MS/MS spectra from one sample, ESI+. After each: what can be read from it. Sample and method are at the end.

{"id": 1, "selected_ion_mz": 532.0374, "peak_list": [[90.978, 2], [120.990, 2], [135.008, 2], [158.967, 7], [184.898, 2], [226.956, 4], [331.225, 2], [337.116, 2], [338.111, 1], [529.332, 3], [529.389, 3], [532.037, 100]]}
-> Reads as inorganic or metal-containing ion. A better scan would help confirm this. (p = 0.56). Retention 9.7 min.

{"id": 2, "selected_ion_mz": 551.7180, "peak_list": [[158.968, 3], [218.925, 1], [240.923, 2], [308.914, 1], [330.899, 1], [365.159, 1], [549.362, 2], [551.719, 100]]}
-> Reads as inorganic or metal-containing ion. A better scan would help confirm this. (p = 0.70). Retention 9.8 min.

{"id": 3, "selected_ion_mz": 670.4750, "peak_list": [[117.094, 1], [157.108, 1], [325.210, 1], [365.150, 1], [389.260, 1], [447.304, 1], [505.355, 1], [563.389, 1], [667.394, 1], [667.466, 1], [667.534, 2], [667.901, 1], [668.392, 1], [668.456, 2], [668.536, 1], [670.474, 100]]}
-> Best ion formula, uncertain: C35H70NNaO7P+. This ion alone may not settle the call. Retention 8.7 min.

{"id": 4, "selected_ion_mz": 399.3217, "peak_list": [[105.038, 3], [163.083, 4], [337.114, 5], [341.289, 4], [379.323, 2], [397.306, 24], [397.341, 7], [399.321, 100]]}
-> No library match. Candidate ion formulas, none certain: C22H43N2O4+, score 0.14. Retention 8.1 min.

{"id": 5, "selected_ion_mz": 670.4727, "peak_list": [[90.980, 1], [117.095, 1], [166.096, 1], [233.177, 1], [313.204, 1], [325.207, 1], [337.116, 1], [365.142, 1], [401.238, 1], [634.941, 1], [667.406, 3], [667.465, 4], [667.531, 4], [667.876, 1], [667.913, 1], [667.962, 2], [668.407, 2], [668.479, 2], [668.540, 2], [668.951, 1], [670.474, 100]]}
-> Best ion formula, uncertain: C35H70NNaO7P+. This ion alone may not settle the call. Retention 8.7 min.

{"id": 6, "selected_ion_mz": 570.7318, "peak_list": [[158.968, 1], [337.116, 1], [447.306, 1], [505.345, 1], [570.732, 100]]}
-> Reads as inorganic or metal-containing ion. A better scan would help confirm this. (p = 0.75). Retention 10.0 min.

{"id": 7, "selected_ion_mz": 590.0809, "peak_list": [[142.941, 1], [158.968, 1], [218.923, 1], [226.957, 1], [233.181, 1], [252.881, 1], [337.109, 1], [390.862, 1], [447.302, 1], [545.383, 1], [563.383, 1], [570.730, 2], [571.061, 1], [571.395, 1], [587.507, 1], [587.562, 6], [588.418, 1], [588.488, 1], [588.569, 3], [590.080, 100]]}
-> Reads as inorganic or metal-containing ion. (p = 0.80). Retention 10.2 min.

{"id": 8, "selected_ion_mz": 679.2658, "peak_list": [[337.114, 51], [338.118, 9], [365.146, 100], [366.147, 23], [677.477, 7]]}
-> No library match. Candidate ion formulas, none certain: C33H43O15+, score 0.13. Retention 9.5 min.

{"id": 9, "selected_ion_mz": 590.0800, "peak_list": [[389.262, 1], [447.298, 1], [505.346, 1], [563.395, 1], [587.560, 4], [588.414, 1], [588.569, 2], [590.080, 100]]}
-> Reads as inorganic or metal-containing ion. (p = 0.80). Retention 10.2 min.

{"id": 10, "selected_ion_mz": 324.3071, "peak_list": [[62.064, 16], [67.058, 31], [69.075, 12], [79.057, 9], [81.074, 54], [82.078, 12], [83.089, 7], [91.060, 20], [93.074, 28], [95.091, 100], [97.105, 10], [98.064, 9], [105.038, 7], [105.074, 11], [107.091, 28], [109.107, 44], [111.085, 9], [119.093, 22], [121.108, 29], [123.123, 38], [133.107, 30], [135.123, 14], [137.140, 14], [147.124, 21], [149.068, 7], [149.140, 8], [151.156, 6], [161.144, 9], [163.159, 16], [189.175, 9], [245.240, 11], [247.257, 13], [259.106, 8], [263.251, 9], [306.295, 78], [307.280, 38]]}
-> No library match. No confident formula. Mass differences fit NH3 to 307.280, H2O to 306.295. Low-mass fragments fit 149.140 C5H17N4O+. Retention 7.2 min.

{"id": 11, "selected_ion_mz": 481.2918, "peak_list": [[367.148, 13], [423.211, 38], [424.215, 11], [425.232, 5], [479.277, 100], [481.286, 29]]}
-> Likely formula C32H36N2O2 ([M+H]+, ion C32H37N2O2+). Retention 8.3 min.

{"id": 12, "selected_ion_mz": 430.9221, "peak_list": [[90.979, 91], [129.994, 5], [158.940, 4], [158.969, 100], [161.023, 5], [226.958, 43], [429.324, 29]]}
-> Reads as inorganic or metal-containing ion. (p = 0.80). Retention 10.5 min.

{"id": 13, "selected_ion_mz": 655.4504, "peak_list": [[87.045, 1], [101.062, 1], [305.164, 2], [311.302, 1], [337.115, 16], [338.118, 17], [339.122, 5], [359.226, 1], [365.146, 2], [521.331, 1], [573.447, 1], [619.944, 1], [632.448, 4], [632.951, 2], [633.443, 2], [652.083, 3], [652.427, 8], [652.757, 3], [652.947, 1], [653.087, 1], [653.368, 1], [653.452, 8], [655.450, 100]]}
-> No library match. No confident formula. Low-mass fragments fit 101.062 C5H9O2+, 87.045 C4H7O2+. Retention 9.0 min.

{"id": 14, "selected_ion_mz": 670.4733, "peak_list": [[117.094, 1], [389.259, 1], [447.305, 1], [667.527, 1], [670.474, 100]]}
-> Best ion formula, uncertain: C35H70NNaO7P+. This ion alone may not settle the call. Retention 8.8 min.

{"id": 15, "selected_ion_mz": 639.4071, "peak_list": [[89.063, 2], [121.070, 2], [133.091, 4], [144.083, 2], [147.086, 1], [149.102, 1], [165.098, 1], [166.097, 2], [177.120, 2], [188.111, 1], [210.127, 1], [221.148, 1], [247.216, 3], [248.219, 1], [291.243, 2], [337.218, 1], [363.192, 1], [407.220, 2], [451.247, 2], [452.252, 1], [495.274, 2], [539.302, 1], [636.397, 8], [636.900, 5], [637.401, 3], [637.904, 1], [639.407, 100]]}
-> Composition C33H60NaO10+; not identified further. This ion alone may not settle the call. Retention 6.9 min.

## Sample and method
Sample origin: Homo sapiens
Acquired on: impact
This injection: extract: methanol-water (1:1); material: feces; method: C18 reverse phase, positive ESI, Bruker Maxis Impact; clinical group: healthy
Dataset: SEED Grants - - Fecal
